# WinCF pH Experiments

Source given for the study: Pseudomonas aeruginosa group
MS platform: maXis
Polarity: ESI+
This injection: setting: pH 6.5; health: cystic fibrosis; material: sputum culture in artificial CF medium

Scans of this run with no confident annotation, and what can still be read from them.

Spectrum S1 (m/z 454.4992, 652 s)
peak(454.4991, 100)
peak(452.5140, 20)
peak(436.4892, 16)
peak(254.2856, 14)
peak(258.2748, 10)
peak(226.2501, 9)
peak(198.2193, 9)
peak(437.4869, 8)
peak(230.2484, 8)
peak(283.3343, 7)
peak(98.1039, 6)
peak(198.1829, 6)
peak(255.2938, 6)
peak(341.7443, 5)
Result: Ion formula C30H64NO+; adduct and structure open. This scan alone may not settle the call.

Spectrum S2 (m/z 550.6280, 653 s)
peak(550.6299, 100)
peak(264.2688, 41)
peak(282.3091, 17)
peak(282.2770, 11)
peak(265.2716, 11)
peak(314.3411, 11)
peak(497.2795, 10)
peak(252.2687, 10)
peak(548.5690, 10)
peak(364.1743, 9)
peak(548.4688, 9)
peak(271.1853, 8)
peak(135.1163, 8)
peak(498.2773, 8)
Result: Tentative composition C38H80N+.

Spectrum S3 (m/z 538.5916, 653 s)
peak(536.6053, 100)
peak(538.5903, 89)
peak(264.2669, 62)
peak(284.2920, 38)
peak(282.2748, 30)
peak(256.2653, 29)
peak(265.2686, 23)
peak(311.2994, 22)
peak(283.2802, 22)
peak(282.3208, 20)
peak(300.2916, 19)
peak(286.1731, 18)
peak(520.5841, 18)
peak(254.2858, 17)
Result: Tentative composition C36H76NO+. This scan alone may not settle the call. Much of the strong signal is not assigned to this ion.

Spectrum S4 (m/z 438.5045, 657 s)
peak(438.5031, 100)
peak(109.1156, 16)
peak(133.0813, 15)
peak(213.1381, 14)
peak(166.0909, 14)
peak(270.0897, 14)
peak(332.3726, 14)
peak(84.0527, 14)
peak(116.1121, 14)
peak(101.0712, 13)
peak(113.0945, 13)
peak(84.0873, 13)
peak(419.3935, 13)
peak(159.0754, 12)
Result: Tentative composition C30H64N+. This scan alone may not settle the call. Much of the strong signal is not assigned to this ion.

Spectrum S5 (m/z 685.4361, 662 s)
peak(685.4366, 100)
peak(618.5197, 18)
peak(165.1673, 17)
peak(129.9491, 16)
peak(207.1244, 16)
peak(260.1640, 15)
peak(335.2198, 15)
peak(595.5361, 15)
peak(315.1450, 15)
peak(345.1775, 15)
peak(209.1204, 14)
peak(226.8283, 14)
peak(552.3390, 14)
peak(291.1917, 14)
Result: Ion formula C42H63NaO4P+; adduct and structure open. Another ion of the same compound would help confirm this. Much of the strong signal is not assigned to this ion.

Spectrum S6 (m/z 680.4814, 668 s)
peak(607.3879, 100) "C38H56O4P+"
peak(551.3270, 87) "C34H48O4P+"
peak(495.2661, 74) "C30H40O4P+"
peak(608.3952, 59) "C38H57O4P+•"
peak(663.4574, 56)
peak(292.2986, 29) "C20H38N+"
peak(439.2029, 26) "C26H32O4P+"
peak(496.2693, 25)
peak(552.3316, 22)
peak(664.4553, 21)
peak(553.3318, 19)
peak(665.4514, 16)
peak(609.4023, 16) "C38H58O4P+"
peak(339.2882, 14)
Result: Tentative composition C42H67NO4P+. Class: Organic phosphoric acids and derivatives. (p = 0.86)

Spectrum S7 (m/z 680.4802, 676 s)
peak(495.2654, 100) "C30H40O4P+"
peak(551.3279, 99) "C34H48O4P+"
peak(607.3906, 77) "C38H56O4P+"
peak(663.4547, 50) "C42H64O4P+"
peak(608.3925, 48)
peak(496.2655, 35)
peak(664.4565, 33) "C42H65O4P+•"
peak(552.3336, 32)
peak(439.2038, 25) "C26H32O4P+"
peak(609.4036, 13) "C38H58O4P+"
peak(292.2981, 13) "C20H38N+"
peak(665.4626, 10)
peak(553.3344, 9)
peak(265.2762, 9)
Result: [M+NH4]+ of C42H63O4P, probably Tris(2,4-di-tert-butylphenyl)phosphate, CC(C)(C)c1ccc(OP(=O)(Oc2ccc(C(C)(C)C)cc2C(C)(C)C)Oc2ccc(C(C)(C)C)cc2C(C)(C)C)c(C(C)(C)C)c1. (p = 0.78).
Candidates for C42H63O4P [M+NH4]+, with the chance of each: Tris(2,4-di-tert-butylphenyl)phosphate, CC(C)(C)c1ccc(OP(=O)(Oc2ccc(C(C)(C)C)cc2C(C)(C)C)Oc2ccc(C(C)(C)C)cc2C(C)(C)C)c(C(C)(C)C)c1 (78%); not listed (22%)

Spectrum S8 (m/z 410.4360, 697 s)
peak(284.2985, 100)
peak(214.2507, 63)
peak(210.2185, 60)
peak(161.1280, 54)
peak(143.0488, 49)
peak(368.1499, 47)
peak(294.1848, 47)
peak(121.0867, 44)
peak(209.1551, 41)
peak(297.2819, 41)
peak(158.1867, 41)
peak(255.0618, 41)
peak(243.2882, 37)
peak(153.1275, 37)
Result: Tentative composition C27H56NO+. This scan alone may not settle the call. Much of the strong signal is not assigned to this ion.

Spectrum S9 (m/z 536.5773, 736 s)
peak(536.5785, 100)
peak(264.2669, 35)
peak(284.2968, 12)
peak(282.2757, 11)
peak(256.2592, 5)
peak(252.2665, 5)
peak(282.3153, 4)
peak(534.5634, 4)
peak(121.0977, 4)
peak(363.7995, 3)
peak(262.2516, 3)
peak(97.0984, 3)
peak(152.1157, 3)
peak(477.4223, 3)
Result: Tentative composition C36H74NO+.

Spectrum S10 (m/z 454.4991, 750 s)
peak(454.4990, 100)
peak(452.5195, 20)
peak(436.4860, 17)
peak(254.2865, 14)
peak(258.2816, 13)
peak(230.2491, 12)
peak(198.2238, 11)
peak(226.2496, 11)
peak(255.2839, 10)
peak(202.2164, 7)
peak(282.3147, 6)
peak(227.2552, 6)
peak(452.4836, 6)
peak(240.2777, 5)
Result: Tentative composition C30H64NO+.

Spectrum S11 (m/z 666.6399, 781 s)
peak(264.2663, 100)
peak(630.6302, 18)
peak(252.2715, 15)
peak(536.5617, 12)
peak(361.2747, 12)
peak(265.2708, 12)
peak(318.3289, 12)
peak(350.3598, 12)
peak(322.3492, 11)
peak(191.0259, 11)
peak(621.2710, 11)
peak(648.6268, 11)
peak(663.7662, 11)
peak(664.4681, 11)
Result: Tentative composition C42H84NO4+.

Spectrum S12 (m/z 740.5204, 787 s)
peak(260.1650, 100) "C16H22NO2+"
peak(599.5008, 60) "C39H67O4+"
peak(600.5111, 53) "C35H71NO4P+"
peak(261.1703, 45)
peak(740.5172, 43) "C41H75NO8P+ precursor"
peak(164.0092, 39)
peak(603.5341, 29) "C39H71O4+"
peak(697.4780, 27) "C39H70O8P+"
peak(577.5308, 26)
peak(124.0887, 25)
peak(265.2524, 23) "C18H33O+"
peak(184.0722, 23) "C5H15NO4P+"
peak(313.2736, 21) "C19H37O3+"
peak(698.4965, 19)
Result: Tentative composition C41H75NO8P+. (p = 0.70)

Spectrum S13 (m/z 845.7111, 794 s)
peak(184.0725, 100) "C5H15NO4P+"
peak(185.0762, 13)
peak(661.6124, 10)
peak(124.9961, 7)
peak(662.6209, 6)
peak(146.9841, 4)
peak(203.0708, 4)
peak(224.0141, 4)
peak(522.6097, 4)
peak(180.1010, 4)
peak(207.1303, 4)
peak(583.3942, 4)
peak(87.9124, 3)
peak(100.9058, 3)
Result: Tentative composition C48H98N2O7P+. (p = 0.78)
